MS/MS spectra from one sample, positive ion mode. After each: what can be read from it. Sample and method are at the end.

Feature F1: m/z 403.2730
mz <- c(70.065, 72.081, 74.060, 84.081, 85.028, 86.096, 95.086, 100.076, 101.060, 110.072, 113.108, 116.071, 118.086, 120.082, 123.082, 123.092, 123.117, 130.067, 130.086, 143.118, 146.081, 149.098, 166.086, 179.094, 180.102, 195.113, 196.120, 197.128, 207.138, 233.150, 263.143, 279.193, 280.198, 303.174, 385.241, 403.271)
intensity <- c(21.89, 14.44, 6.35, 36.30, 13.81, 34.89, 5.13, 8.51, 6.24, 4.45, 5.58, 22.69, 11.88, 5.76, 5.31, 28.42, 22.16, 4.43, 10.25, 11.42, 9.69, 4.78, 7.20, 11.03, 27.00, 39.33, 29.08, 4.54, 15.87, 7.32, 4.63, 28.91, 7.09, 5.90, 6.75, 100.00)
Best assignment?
Low-mass fragments fit 123.117 C9H15+, 116.071 C5H10NO2+, 86.096 C5H12N+, 84.081 C5H10N+, 70.065 C4H8N+. RT = 1.9 min

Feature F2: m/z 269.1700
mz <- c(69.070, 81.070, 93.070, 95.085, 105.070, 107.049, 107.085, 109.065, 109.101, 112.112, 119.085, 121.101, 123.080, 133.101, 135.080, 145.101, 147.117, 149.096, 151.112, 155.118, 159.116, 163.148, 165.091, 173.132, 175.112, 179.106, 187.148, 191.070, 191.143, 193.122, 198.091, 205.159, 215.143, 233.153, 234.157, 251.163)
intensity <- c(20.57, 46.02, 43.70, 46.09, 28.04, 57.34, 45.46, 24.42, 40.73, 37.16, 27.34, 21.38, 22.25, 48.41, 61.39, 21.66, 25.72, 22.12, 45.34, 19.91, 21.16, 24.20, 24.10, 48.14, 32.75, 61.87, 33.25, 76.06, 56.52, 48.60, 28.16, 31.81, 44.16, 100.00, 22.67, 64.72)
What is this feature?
Low-mass fragments fit 133.101 C10H13+, 107.085 C8H11+, 95.085 C7H11+, 93.070 C7H9+, 81.070 C6H9+. RT = 1.9 min

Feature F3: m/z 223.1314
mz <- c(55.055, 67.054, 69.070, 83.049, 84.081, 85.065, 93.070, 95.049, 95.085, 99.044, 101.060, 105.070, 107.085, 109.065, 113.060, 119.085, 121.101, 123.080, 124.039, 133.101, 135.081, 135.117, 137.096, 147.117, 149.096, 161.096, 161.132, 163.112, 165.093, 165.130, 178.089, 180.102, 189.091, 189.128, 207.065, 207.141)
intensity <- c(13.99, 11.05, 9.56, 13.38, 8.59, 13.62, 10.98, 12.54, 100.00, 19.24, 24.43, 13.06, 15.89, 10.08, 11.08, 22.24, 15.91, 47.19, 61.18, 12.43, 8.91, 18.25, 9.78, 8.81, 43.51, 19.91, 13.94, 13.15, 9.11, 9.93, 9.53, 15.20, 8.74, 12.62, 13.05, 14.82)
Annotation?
The ion is C13H19O3+. This scan alone may not settle the call. (p = 0.95). RT = 1.9 min.
Possible structures for C13H18O3 [M+H]+ (probability): 0.06 COC(=O)C12CCCCC1=CC(=O)CC2C; 0.04 C=C1CCCC2(C)CCC(=O)C12C(=O)OC; 0.90 not listed

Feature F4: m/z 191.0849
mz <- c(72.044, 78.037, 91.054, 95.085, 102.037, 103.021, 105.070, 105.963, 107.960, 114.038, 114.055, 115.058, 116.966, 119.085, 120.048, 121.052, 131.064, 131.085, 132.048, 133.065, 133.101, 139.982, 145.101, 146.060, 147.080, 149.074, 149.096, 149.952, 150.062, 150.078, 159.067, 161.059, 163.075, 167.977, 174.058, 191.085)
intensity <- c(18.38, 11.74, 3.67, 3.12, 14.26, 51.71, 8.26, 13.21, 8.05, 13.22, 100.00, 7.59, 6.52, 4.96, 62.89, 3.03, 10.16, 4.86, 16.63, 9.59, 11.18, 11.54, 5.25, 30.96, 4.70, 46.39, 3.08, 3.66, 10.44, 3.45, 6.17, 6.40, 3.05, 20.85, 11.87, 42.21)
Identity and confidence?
Precursor loses NH3 to 174.058, C2H2O to 149.074, C2H4O2 to 131.064. C7H15N2O2S+; most likely C7H14N2O2S as [M+H]+. No structure assigned. Likely class: Carboxylic acids and derivatives. (p = 0.86). RT = 2.0 min.
Possible structures for C7H14N2O2S [M+H]+ (probability): 0.38 S-[2-(3-aminopropanoylamino)ethyl] ethanethioate, CC(=O)SCCNC(=O)CCN; 0.04 CC(=O)NCCC(=O)SCCN (in silico); 0.58 not listed

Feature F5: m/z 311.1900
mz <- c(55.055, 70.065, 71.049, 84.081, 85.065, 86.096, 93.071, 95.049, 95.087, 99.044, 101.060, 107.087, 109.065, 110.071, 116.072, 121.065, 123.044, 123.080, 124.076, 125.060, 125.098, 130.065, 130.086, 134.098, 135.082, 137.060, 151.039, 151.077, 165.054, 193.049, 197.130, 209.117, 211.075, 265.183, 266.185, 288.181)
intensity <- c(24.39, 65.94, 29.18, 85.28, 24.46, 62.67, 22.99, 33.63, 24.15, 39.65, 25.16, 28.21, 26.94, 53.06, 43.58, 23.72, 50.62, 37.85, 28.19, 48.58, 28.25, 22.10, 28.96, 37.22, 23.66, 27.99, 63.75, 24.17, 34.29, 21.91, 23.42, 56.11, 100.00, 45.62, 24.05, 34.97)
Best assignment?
Low-mass fragments fit 95.087 C7H11+, 86.096 C5H12N+, 84.081 C5H10N+, 70.065 C4H8N+, 55.055 C4H7+. RT = 2.0 min

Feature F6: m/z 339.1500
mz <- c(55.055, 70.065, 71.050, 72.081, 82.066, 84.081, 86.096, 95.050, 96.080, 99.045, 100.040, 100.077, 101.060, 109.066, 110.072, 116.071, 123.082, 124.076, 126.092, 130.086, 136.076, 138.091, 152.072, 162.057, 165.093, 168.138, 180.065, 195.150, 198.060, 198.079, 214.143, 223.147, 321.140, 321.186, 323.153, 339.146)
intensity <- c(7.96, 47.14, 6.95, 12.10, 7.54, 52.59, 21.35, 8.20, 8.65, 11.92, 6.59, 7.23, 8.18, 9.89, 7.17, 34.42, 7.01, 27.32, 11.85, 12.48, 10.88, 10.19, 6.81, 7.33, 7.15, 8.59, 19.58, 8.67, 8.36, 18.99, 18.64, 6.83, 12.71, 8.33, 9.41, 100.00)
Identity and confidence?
Precursor loses H2O to 321.140. Low-mass fragments fit 116.071 C5H10NO2+, 86.096 C5H12N+, 84.081 C5H10N+, 72.081 C4H10N+, 70.065 C4H8N+. RT = 2.0 min

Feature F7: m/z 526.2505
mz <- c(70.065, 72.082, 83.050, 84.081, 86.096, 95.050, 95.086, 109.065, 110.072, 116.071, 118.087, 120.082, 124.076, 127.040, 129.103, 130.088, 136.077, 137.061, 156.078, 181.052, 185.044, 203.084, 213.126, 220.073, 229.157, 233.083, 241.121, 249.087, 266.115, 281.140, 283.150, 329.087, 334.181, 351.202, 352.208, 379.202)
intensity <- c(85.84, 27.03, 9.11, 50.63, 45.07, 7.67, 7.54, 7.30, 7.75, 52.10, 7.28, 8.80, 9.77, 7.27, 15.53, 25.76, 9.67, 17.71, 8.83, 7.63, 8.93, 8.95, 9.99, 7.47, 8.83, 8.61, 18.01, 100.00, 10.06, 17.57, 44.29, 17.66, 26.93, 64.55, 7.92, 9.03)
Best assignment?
Low-mass fragments fit 116.071 C5H10NO2+, 86.096 C5H12N+, 84.081 C5H10N+, 72.082 C4H10N+, 70.065 C4H8N+. RT = 2.0 min

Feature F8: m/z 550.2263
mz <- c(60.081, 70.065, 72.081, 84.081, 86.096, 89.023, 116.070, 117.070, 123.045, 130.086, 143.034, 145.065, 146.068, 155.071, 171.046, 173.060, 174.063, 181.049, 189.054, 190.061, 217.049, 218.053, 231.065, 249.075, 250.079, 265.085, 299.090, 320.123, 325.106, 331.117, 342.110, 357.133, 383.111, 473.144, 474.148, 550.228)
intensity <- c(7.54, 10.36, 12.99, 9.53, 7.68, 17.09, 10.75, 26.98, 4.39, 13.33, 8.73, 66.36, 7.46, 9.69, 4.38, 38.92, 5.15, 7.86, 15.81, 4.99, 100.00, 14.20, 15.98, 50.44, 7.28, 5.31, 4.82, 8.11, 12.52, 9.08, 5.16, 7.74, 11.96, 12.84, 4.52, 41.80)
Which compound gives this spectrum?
Low-mass fragments fit 130.086 C6H12NO2+, 117.070 C9H9+, 116.070 C5H10NO2+, 89.023 C3H5O3+, 72.081 C4H10N+. RT = 2.0 min

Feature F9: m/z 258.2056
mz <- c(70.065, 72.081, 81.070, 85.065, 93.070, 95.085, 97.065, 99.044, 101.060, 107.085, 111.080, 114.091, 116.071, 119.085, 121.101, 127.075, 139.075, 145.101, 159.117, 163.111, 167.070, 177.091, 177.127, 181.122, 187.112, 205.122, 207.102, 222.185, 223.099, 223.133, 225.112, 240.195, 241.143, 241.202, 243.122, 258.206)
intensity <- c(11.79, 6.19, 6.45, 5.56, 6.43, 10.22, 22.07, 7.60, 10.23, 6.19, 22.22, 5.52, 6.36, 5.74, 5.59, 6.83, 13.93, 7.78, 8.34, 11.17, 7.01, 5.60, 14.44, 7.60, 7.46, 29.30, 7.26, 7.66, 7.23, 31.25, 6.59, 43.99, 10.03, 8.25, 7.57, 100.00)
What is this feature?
Precursor loses H2O to 240.195, 2 H2O to 222.185. Assigned ions: 240.195 C14H26NO2+, 111.080 C7H11O+. C14H28NO3+; most likely C14H27NO3 as [M+H]+. No structure assigned. (p = 0.88). RT = 2.0 min.
Possible structures for C14H27NO3 [M+H]+ (probability): 0.12 CC1NC(CCCCCCCC(=O)O)CCC1O; 0.88 not listed

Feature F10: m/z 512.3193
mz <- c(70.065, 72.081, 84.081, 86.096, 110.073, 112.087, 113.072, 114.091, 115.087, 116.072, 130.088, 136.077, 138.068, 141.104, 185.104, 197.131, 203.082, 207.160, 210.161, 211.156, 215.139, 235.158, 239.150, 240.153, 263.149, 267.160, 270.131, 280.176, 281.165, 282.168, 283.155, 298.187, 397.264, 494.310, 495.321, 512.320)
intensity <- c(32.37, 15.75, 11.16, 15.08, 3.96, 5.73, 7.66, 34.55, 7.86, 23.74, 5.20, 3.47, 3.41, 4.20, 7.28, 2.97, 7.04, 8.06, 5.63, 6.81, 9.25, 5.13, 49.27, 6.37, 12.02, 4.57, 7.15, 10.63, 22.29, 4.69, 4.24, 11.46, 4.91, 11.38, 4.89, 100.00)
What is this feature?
Precursor loses H2O to 494.310. C23H42N7O6+; most likely C23H41N7O6 as [M+H]+. No structure assigned. Likely class: Carboxylic acids and derivatives. (p = 0.77). RT = 2.1 min

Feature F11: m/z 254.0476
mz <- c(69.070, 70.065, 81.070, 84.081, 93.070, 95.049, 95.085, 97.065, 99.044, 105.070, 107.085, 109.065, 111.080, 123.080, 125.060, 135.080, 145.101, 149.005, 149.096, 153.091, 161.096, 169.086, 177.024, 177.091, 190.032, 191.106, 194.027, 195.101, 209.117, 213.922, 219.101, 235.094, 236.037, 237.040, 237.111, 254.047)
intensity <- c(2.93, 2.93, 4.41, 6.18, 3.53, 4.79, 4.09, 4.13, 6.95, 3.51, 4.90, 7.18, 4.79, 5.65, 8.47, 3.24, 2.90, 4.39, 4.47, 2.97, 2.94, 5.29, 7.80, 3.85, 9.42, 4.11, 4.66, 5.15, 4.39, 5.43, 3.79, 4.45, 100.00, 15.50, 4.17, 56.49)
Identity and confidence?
Precursor loses H2O to 236.037. Assigned ions: 236.037 C11H10NO3S+, 190.032 C10H8NOS+, 125.060 C7H9O2+, 109.065 C7H9O+, 107.085 C8H11+, 99.044 C5H7O2+. Tentative composition C11H12NO4S+. (p = 0.59). RT = 2.1 min

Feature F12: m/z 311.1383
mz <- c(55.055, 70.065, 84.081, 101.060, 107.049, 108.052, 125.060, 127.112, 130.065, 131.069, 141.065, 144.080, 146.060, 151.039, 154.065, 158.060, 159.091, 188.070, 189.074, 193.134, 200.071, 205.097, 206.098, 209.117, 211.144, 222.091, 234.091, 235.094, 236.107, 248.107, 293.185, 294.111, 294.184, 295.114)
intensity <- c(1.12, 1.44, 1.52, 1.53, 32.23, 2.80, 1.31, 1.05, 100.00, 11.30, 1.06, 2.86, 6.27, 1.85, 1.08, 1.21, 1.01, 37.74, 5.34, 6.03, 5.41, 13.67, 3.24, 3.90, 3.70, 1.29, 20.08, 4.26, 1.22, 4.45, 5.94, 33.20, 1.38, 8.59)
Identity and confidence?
Precursor loses NH3 to 294.111. Assigned ions: 294.111 C18H16NO3+, 188.070 C11H10NO2+, 130.065 C9H8N+. Tentatively O=C(O)C(Cc1c[nH]c2ccccc12)NCc1ccc(O)cc1 or a related isomer (C18H18N2O3, [M+H]+). (p = 0.52). RT = 2.1 min.
Possible structures for C18H18N2O3 [M+H]+ (probability): 0.31 O=C(O)C(Cc1c[nH]c2ccccc12)NCc1ccc(O)cc1; 0.69 not listed

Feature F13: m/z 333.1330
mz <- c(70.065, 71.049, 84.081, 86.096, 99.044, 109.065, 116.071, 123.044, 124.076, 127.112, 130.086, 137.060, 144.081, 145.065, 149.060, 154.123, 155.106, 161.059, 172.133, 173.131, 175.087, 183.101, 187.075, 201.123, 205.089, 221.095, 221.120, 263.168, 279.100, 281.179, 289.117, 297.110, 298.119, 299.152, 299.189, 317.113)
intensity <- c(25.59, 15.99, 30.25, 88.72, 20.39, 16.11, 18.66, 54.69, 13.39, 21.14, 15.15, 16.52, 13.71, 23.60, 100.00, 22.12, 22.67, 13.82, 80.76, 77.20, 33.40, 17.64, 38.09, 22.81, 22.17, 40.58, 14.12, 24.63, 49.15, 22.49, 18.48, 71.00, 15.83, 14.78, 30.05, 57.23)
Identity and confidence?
Precursor loses 3 H2O to 279.100, C6H10O4 to 187.075. Low-mass fragments fit 144.081 C10H10N+, 116.071 C5H10NO2+, 86.096 C5H12N+, 84.081 C5H10N+, 70.065 C4H8N+. RT = 2.1 min

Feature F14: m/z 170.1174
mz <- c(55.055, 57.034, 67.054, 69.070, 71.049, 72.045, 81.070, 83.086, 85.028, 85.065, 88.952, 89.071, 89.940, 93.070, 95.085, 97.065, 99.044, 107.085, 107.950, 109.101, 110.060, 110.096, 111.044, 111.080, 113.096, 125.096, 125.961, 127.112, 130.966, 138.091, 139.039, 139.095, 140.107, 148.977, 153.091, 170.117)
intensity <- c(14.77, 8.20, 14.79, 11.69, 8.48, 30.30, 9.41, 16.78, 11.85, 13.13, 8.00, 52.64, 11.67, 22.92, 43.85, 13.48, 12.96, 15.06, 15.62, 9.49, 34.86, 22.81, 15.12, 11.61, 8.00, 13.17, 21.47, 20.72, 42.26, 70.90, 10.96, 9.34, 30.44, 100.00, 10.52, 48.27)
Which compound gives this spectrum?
Precursor loses CH2O to 140.107, CH4O to 138.091, C2H4O2 to 110.096, C2H5NO2 to 95.085. Main product ions: 138.091 C8H12NO+, 110.060 C6H8NO+, 95.085 C7H11+. C9H16NO2+; most likely C9H15NO2 as [M+H]+. No structure assigned. (p = 0.80). RT = 2.1 min

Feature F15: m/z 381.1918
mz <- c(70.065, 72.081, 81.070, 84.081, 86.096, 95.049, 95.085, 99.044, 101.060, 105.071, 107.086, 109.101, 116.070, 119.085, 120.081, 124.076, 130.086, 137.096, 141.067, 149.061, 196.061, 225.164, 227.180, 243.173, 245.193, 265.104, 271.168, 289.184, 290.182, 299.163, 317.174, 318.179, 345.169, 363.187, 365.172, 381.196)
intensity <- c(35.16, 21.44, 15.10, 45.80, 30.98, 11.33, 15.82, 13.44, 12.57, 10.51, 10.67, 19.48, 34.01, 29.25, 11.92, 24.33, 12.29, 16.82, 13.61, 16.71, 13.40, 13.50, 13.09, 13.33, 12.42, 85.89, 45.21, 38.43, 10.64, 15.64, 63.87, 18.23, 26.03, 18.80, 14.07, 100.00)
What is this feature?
Low-mass fragments fit 119.085 C9H11+, 116.070 C5H10NO2+, 86.096 C5H12N+, 84.081 C5H10N+, 70.065 C4H8N+. RT = 2.1 min

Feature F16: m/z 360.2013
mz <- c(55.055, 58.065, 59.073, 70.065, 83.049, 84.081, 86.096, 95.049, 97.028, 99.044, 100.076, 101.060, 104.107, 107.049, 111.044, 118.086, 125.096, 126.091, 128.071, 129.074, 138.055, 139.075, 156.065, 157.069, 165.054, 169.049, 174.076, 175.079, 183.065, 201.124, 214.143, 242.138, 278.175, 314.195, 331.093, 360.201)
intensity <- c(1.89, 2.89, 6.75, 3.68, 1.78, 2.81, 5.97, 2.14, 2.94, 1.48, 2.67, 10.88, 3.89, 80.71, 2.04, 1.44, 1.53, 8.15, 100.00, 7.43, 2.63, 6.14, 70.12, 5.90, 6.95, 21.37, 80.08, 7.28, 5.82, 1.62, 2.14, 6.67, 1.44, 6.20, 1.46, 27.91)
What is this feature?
C17H30NO7+; most likely C17H29NO7 as [M+H]+. No structure assigned. (p = 0.86). RT = 2.1 min

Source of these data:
Source: Homo sapiens
MS platform: Q Exactive
Preparation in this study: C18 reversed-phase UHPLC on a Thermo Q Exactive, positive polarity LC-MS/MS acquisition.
Method: C18 RP-UHPLC, positive mode, Q Exactive
Material: feces
Study: ONR HumanStudy
MassIVE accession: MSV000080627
